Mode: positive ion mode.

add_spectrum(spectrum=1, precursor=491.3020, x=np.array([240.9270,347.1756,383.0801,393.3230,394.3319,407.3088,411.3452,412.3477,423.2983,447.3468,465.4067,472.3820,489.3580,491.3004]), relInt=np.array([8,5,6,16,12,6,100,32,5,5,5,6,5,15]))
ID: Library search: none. Formula: undetermined. Neutral losses: SO3 to 411.3452, H3PO4 to 393.3230. Elutes at 8.0 min.

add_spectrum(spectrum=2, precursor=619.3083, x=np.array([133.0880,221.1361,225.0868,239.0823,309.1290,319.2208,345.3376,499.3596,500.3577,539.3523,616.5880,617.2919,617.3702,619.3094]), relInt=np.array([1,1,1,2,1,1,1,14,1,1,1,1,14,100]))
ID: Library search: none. Formula: undetermined. Neutral losses: SO3 to 539.3523. Elutes at 6.3 min.

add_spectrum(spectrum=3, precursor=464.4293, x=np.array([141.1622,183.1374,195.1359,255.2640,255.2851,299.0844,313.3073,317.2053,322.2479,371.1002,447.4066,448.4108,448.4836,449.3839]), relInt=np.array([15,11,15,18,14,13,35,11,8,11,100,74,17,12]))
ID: Best ion formula, uncertain: C26H58NO5+. This scan alone may not settle the call. Elutes at 8.6 min.

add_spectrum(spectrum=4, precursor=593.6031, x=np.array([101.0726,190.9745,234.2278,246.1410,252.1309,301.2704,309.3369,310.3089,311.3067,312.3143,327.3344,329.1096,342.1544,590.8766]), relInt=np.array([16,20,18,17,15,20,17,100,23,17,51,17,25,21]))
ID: Best ion formula, uncertain: C38H77N2O2+. This scan alone may not settle the call. Elutes at 9.4 min.

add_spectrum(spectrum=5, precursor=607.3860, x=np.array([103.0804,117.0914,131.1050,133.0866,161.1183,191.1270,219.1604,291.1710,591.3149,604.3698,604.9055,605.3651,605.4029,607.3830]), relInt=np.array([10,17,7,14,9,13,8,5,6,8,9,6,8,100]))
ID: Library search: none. Formula: undetermined. Elutes at 6.0 min.

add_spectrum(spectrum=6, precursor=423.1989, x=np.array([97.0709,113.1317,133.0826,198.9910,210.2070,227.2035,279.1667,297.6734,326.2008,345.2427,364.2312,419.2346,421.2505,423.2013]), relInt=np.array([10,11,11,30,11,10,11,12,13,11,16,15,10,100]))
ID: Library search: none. Formula: undetermined. Fragments with one fitting formula: 113.1317 C8H17+. Elutes at 6.3 min.

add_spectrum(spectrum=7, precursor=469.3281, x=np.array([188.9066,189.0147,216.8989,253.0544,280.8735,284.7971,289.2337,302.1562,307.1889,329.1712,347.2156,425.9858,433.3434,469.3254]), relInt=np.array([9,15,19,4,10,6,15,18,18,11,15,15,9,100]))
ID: Best ion formula, uncertain: C28H46NaO4+. Another ion of the same compound would help confirm this. Elutes at 9.1 min.

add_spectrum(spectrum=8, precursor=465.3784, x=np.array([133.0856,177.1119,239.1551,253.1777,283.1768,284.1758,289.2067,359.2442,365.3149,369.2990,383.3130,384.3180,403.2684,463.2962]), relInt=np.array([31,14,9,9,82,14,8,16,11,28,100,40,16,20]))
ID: Peaks explained: 383.3130 C23H43O4+, 369.2990 C22H41O4+, 283.1768 C12H27O7+, 253.1777 C15H25O3+. Best ion formula, uncertain: C25H53O7+. Confidence 0.57. Elutes at 6.9 min.
Ranked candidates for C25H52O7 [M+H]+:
- CCCCCCCCCCCCCOCCOCCOCCOCCOCCOCCO, p=0.31
- CCCCCCCCC(CCCC)OCCOCCOCCOCCOCCOCCO, p=0.04
- CCCCCCCCCCCCCCOCCOCCOCCOCCOCC(O)CO, p=0.04
- CCCCCCCC(CCCCC)OCCOCCOCCOCCOCCOCCO, p=0.04
- none of these, p=0.57

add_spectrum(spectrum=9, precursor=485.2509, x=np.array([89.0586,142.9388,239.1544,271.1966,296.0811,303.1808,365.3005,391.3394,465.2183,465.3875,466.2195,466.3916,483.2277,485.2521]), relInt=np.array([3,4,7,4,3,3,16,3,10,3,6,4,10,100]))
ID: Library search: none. Formula: undetermined. Fragments with one fitting formula: 89.0586 C4H9O2+. Often a marker: 89.0586 (polyethylene glycol unit); isomers are possible. Elutes at 7.0 min.

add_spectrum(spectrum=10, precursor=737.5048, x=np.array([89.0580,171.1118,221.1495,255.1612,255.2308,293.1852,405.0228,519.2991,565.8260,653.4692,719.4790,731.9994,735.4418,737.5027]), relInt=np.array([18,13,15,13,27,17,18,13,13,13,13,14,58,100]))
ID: Best ion formula, uncertain: C36H74NaO13+. Another ion of the same compound would help confirm this. Elutes at 6.5 min.

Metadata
Source: Homo sapiens
Mass spectrometer: maXis
Extract: ethanol-water 1:1
Method: C18 reverse phase, ESI positive, maXis
Clinical group: healthy
Material: facial skin swab
Title: Shiseido skin samples
